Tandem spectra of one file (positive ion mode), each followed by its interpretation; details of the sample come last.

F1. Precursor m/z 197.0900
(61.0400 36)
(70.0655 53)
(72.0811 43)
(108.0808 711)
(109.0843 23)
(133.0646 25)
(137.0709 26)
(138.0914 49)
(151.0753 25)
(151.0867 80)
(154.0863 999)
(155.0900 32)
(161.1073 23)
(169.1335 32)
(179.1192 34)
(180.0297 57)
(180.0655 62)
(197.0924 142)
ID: Tentative composition C7H14N2NaO3+. This ion alone may not settle the call. Observed at 1.6 min.

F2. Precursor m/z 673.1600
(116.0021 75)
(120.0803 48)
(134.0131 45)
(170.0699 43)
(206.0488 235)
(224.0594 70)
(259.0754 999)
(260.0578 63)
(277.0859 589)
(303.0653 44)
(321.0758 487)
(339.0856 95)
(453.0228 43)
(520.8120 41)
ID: Formula candidates: C22H34N4O18P+ 0.18. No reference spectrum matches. Observed at 1.7 min.

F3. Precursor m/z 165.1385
(79.0543 22) C6H7+ (C4H10N2 lost)
(80.0496 71) C5H6N+ (C5H11N lost)
(87.0441 59)
(91.0542 21) C7H7+ (C3H10N2 lost)
(95.0603 25) C5H7N2+ (C5H10 lost)
(96.0443 22)
(100.0757 23)
(105.0698 21) C8H9+ (C2H8N2 lost)
(107.0493 33)
(119.0855 49) C9H11+ (CH6N2 lost)
(120.0808 173) C8H10N+ (C2H7N lost)
(122.0836 26)
(136.0757 30)
(137.0963 28)
(141.0251 48)
(147.0441 27)
(147.0801 23)
(165.1386 999) C10H17N2+ (precursor)
ID: Ion C10H17N2+, likely [M+H]+ of C10H16N2; structure open. Observed at 1.7 min.

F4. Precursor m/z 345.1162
(60.0813 25)
(70.0654 21)
(85.0284 226) C4H5O2+
(86.0965 60)
(93.0699 180) C7H9+
(107.0853 84) C8H11+
(116.0705 72)
(123.1165 26)
(144.1016 27)
(148.0395 20)
(168.0659 23)
(168.1019 72)
(169.0836 999) C7H14NaO3+ (C6H8O6 lost)
(199.0204 76) C6H8NaO6+ (C7H14O3 lost)
(201.1236 27)
(259.0756 69)
(277.0854 23)
(345.1153 111) C13H22NaO9+ (precursor)
ID: Tentative composition C13H22NaO9+. Observed at 1.7 min.

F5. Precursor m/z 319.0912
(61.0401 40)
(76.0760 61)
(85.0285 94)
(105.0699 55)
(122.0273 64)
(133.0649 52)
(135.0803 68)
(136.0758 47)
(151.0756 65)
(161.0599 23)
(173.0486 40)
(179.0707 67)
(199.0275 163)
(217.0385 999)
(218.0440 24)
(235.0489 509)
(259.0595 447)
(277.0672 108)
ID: Small ions: 151.0756 C9H11O2+, 135.0803 C9H11O+, 105.0699 C8H9+, 85.0285 C4H5O2+, 76.0760 C3H10NO+. No formula scored well. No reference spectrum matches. Observed at 1.7 min.

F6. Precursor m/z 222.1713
(61.0401 132)
(84.9598 35)
(116.9972 24)
(135.0080 18)
(139.0863 13)
(144.9921 41)
(147.0553 289)
(148.0593 19)
(163.0028 142)
(163.1231 999) C10H15N2+ (CH5N3 lost)
(164.1264 51)
(177.1032 25)
(181.0126 27)
(181.0718 14)
(194.0926 44)
(205.0990 28)
(205.1460 65)
(222.1719 367) C11H20N5+ (precursor)
ID: Tentative composition C11H20N5+. The call may need more than this one scan. Observed at 1.7 min.

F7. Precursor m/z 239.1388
(61.0400 46)
(70.0655 129) C4H8N+ (C8H11NO3 lost)
(89.0598 119)
(91.0541 57) C7H7+ (C5H12N2O3 lost)
(102.0548 51) C4H8NO2+ (C8H11NO lost)
(105.0334 113) C7H5O+ (C5H14N2O2 lost)
(114.0658 47)
(120.0652 56) C4H10NO3+ (C8H9N lost)
(133.0856 52)
(161.1074 243) C10H13N2+ (C2H6O3 lost)
(165.1027 96) C9H13N2O+ (C3H6O2 lost)
(175.1233 139) C11H15N2+ (CH2O2 + H2O lost)
(177.9668 52)
(180.1018 149) C10H14NO2+ (C2H5NO lost)
(203.1182 314) C12H15N2O+ (2 H2O lost)
(217.0382 59)
(221.1294 329) C12H17N2O2+ (H2O lost)
(239.1388 999) C12H19N2O3+ (precursor)
ID: Ion C12H19N2O3+, likely [M+H]+ of C12H18N2O3; structure open. Observed at 1.7 min.

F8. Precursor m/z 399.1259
(101.0591 17)
(111.0439 17)
(114.0663 25)
(120.0809 24)
(147.0658 18)
(151.1579 17)
(175.0779 29)
(198.0926 24)
(199.0216 171) C6H8NaO6+
(218.2533 15)
(223.0942 999) C10H16NaO4+ (C6H8O6 lost)
(223.1442 96)
(224.0968 68)
(224.1228 16)
(315.1332 99)
(363.1557 30)
(367.3666 17)
(399.1270 187) C16H24NaO10+ (precursor)
ID: Tentative composition C16H24NaO10+. A better scan would help confirm this. Observed at 1.7 min.

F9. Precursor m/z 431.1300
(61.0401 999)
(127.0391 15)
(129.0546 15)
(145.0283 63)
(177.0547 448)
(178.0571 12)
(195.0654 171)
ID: Formula candidates: C17H23N2O11+ 0.50; C18H27N2O6S2+ 0.11. If right, neutral C17H22N2O11, [M+H]+. If C17H23N2O11+: assigned ions: 195.0654 C10H11O4+, 177.0547 C10H9O3+, 145.0283 C9H5O2+. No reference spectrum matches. Observed at 1.7 min.

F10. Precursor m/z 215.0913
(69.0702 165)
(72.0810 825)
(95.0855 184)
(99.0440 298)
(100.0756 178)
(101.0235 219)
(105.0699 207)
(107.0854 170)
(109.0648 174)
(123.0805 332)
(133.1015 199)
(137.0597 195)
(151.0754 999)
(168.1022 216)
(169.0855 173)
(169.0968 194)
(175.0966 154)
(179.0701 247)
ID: Losses from the precursor: 2 H2O to 179.0701, CH2O2 to 169.0855, CH2O2 + H2O to 151.0754. Small ions: 169.0968 C8H13N2O2+, 123.0805 C8H11O+, 109.0648 C7H9O+, 107.0854 C8H11+, 105.0699 C8H9+, 101.0235 C4H5O3+, 99.0440 C5H7O2+, 95.0855 C7H11+, 72.0810 C4H10N+, 69.0702 C5H9+. No formula scored well. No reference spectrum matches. Observed at 1.8 min.

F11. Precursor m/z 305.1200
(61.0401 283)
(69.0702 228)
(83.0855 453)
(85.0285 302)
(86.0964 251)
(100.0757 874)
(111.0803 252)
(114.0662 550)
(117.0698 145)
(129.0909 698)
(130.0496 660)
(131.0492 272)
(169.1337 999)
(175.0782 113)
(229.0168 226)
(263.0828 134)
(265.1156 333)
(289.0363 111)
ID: Small ions: 130.0496 C5H8NO3+, 129.0909 C7H13O2+, 117.0698 C9H9+, 114.0662 C4H8N3O+, 111.0803 C7H11O+, 100.0757 C5H10NO+, 86.0964 C5H12N+, 85.0285 C4H5O2+, 83.0855 C6H11+, 69.0702 C5H9+. No formula scored well. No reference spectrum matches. Observed at 1.8 min.

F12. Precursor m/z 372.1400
(61.0402 16)
(85.0285 16)
(130.0860 15)
(149.1075 33)
(151.0867 738) C8H11N2O+
(152.0902 20)
(177.0548 129) C10H9O3+ (C5H13N3O5 lost)
(177.1023 94) C10H13N2O+ (C5H9NO7 lost)
(178.0865 83) C10H12NO2+ (C5H10N2O6 lost)
(179.0816 999) C9H11N2O2+ (C6H11NO6 lost)
(179.1169 19)
(180.0855 39)
(195.0646 16)
(195.1134 18)
(196.1083 938) C9H14N3O2+ (C6H8O6 lost)
(197.1111 49)
(197.1292 80) C10H17N2O2+ (C5H5NO6 lost)
(271.0482 15)
ID: Tentative composition C15H22N3O8+. Observed at 1.8 min.

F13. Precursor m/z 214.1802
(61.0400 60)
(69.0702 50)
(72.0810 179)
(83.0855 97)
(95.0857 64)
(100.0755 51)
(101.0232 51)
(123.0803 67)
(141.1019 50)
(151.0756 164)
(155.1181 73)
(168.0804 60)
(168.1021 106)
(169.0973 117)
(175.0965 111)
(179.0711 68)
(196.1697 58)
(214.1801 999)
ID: Tentative composition C12H24NO2+. Observed at 1.8 min.

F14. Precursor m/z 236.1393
(61.0401 479)
(93.0699 329) C7H9+ (C5H9N3O2 lost)
(107.0857 425) C8H11+ (C4H7N3O2 lost)
(113.0420 206)
(125.0234 351)
(126.0915 557) C7H12NO+ (C5H6N2O lost)
(133.0761 373) C8H9N2+ (C4H9NO2 lost)
(134.0600 387) C8H8NO+ (C4H10N2O lost)
(135.0915 209) C8H11N2+ (C4H7NO2 lost)
(135.1166 383) C10H15+ (C2H3N3O2 lost)
(151.0865 501) C8H11N2O+ (C4H7NO lost)
(173.0628 493)
(177.0296 174)
(191.1543 214)
(218.1302 272)
(219.1138 561)
(219.1494 300)
(236.1408 999) C12H18N3O2+ (precursor)
ID: Tentative composition C12H18N3O2+. Observed at 1.8 min.

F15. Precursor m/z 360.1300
(59.0496 127) C3H7O+
(61.0401 99)
(79.0545 94) C6H7+
(85.0285 149) C4H5O2+
(86.0965 99)
(107.0493 105) C7H7O+
(109.0649 72) C7H9O+
(109.1011 178) C8H13+
(121.0647 205) C8H9O+
(137.0963 134) C9H13O+
(141.0182 213) C6H5O4+
(149.0597 999) C9H9O2+
(153.0548 120) C8H9O3+
(165.0908 166) C10H13O2+ (C5H9NO7 lost)
(167.0703 119) C9H11O3+ (C6H11NO6 lost)
(170.0578 110) C8H10O4+•
(183.1494 238)
(185.0813 262) C9H13O4+ (C6H9NO5 lost)
ID: Ion C15H22NO9+, likely [M+NH4]+ of C15H18O9; structure open. Observed at 1.8 min.
Candidates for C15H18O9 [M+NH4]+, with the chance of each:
- O=C(CCc1cccc(O)c1)OC1OC(C(=O)O)C(O)C(O)C1O 0.10
- none of these 0.90

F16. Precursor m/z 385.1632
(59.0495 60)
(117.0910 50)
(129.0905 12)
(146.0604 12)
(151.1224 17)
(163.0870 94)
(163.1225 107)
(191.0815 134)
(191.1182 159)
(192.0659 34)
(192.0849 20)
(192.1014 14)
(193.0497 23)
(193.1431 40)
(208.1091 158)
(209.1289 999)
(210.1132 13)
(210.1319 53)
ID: Small ions: 163.1225 C10H15N2+, 59.0495 C3H7O+. No formula scored well. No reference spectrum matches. Observed at 1.9 min.

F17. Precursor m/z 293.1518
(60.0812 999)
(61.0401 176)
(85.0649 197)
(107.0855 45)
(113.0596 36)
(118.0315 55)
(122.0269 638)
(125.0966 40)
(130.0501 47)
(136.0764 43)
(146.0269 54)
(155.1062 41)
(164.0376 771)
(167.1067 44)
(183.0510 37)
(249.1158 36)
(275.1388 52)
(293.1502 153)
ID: Formula candidates: C12H25N2O4S+ 0.67. If right, neutral C12H24N2O4S, [M+H]+. If C12H25N2O4S+: main product ions: 167.1067 C10H15O2+, 164.0376 C5H10NO3S+, 155.1062 C9H15O2+, 146.0269 C5H8NO2S+, 136.0764 C8H10NO+, 130.0501 C5H8NO3+, 122.0269 C3H8NO2S+, 118.0315 C4H8NOS+, 107.0855 C8H11+, 85.0649 C5H9O+, 60.0812 C3H10N+. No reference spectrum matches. Observed at 1.9 min.

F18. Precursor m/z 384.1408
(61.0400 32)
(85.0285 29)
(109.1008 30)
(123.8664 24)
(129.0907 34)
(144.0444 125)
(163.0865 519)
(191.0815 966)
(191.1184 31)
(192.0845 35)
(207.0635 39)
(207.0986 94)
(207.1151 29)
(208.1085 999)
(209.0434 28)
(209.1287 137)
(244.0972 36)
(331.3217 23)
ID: Losses from the precursor: C6H8O6 to 208.1085. Formula candidates: C17H26N3O3S2+ 0.30. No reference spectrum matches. Observed at 1.9 min.

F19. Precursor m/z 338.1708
(74.0603 381) C3H8NO+
(83.0606 172) C4H7N2+
(85.0284 116) C4H5O2+
(100.0757 787) C5H10NO+
(110.0600 158) C6H8NO+
(120.0808 971) C8H10N+
(127.0865 226) C6H11N2O+
(145.0972 999) C6H13N2O2+ (C10H11NO3 lost)
(155.0815 79) C7H11N2O2+ (C9H13NO3 lost)
(162.0550 811) C9H8NO2+ (C7H16N2O3 lost)
(163.0389 140) C9H7O3+ (C7H17N3O2 lost)
(163.0754 463) C10H11O2+ (C6H13N3O3 lost)
(166.0863 867) C9H12NO2+ (C7H12N2O3 lost)
(173.0921 696) C7H13N2O3+ (C9H11NO2 lost)
(249.1228 73) C13H17N2O3+ (C3H7NO2 lost)
(267.1340 188) C13H19N2O4+ (C3H5NO lost)
(277.1170 72)
(320.1599 112) C16H22N3O4+ (H2O lost)
ID: [M+H]+ of C16H23N3O5; a weak lead is Ala-Thr-Phe, CC(N)C(=O)NC(C(=O)NC(Cc1ccccc1)C(=O)O)C(C)O or something close to it. Observed at 2.0 min.
Candidates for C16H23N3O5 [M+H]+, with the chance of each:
- Ala-Thr-Phe, CC(N)C(=O)NC(C(=O)NC(Cc1ccccc1)C(=O)O)C(C)O 0.61
- Thr-Ala-Phe, CC(NC(=O)C(N)C(C)O)C(=O)NC(Cc1ccccc1)C(=O)O 0.05
- none of these 0.34

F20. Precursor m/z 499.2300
(60.0812 324) C3H10N+
(85.0286 838) C4H5O2+
(94.0655 181) C6H8N+
(114.0661 107)
(120.0444 124) C7H6NO+
(130.0650 314) C9H8N+
(144.1018 117) C7H14NO2+
(148.0760 232) C9H10NO+
(158.0603 127) C10H8NO+
(172.0754 106) C11H10NO+
(176.0714 138) C10H10NO2+
(200.0707 352) C12H10NO2+
(218.0818 82) C12H12NO3+
(223.1077 111) C11H15N2O3+
(254.0819 91) C15H12NO3+
(266.1370 222)
(379.1864 912) C19H27N2O6+ (C4H8O4 lost)
(499.2267 999) C23H35N2O10+ (precursor)
ID: Ion C23H35N2O10+, likely [M+H]+ of C23H34N2O10; structure open. Observed at 2.0 min.
Candidates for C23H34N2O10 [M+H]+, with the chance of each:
- C[N+](C)(C)CC(CC(=O)[O-])OC(=O)CCC(=O)c1ccccc1NC1OC(CO)C(O)C(O)C1O (in silico) 0.15
- none of these 0.85

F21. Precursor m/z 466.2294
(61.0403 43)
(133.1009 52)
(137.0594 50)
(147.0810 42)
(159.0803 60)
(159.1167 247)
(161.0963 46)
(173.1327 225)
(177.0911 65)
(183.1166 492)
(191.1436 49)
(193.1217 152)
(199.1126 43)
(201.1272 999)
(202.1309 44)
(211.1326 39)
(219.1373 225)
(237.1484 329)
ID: Small ions: 173.1327 C13H17+, 159.1167 C12H15+, 133.1009 C10H13+. No formula scored well. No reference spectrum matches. Observed at 2.0 min.

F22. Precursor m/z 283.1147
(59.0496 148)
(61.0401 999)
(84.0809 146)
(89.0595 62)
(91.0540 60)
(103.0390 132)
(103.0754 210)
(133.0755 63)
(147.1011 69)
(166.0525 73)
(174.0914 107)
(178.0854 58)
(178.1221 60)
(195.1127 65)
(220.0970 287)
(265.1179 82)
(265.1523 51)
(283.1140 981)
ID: Small ions: 133.0755 C8H9N2+, 103.0754 C5H11O2+, 103.0390 C4H7O3+, 91.0540 C7H7+, 89.0595 C4H9O2+, 84.0809 C5H10N+, 59.0496 C3H7O+. Formula candidates: C10H15N6O4+ 0.25. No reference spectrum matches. Observed at 2.0 min.

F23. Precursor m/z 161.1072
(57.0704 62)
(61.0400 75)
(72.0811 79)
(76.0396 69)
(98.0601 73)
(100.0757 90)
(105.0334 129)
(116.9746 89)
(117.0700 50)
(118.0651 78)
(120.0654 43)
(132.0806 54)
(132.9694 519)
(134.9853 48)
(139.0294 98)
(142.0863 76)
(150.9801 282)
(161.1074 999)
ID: Tentative composition C10H13N2+. Observed at 2.0 min.

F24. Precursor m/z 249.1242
(61.0400 38)
(69.0701 63) C5H9+ (C8H8N2O3 lost)
(84.0445 50) C4H6NO+ (C9H11NO2 lost)
(91.0542 47) C7H7+ (C6H10N2O3 lost)
(100.0630 110)
(107.0855 93) C8H11+ (C5H6N2O3 lost)
(122.0269 128)
(130.0498 137) C5H8NO3+ (C8H9N lost)
(132.0807 165) C9H10N+ (C4H7NO3 lost)
(149.0962 82) C10H13O+ (C3H4N2O2 lost)
(164.0374 66)
(165.0659 48) C8H9N2O2+ (C5H8O lost)
(178.0860 41) C10H12NO2+ (C3H5NO lost)
(186.0910 87) C12H12NO+ (CH5NO2 lost)
(193.0609 44) C9H9N2O3+ (C4H8 lost)
(203.1182 209) C12H15N2O+ (CH2O2 lost)
(231.1051 51)
(249.1231 999) C13H17N2O3+ (precursor)
ID: Tentative composition C13H17N2O3+. This ion alone may not settle the call. Observed at 2.1 min.

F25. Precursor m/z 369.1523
(59.0496 178) C3H7O+
(69.0702 63) C5H9+
(83.0856 62) C6H11+
(95.0855 799) C7H11+
(115.0754 59) C6H11O2+
(129.0910 104) C7H13O2+
(130.0860 160)
(157.0860 347) C8H13O3+
(166.0867 76)
(175.0788 136)
(175.0963 431) C8H15O4+ (C8H11NaO4 lost)
(175.1111 85) C12H15O+ (C4H11NaO7 lost)
(176.0997 80)
(181.0104 86) C6H6NaO5+ (C10H20O3 lost)
(199.0212 458) C6H8NaO6+ (C10H18O2 lost)
(203.1029 93)
(217.0320 999) C6H10NaO7+ (C10H16O lost)
(369.1506 63) C16H26NaO8+ (precursor)
ID: Tentative composition C16H26NaO8+. This ion alone may not settle the call. Observed at 2.1 min.

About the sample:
Organism: Homo sapiens
MS platform: Q Exactive
Study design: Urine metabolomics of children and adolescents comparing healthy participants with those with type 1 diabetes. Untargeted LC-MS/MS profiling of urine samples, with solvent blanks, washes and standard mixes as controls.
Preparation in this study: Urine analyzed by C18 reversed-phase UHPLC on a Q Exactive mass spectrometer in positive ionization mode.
Clinical group: type 1 diabetes
Material: urine
Method: C18 RP-UHPLC positive mode, Q Exactive
Title: SEED Grants - - Urine
MassIVE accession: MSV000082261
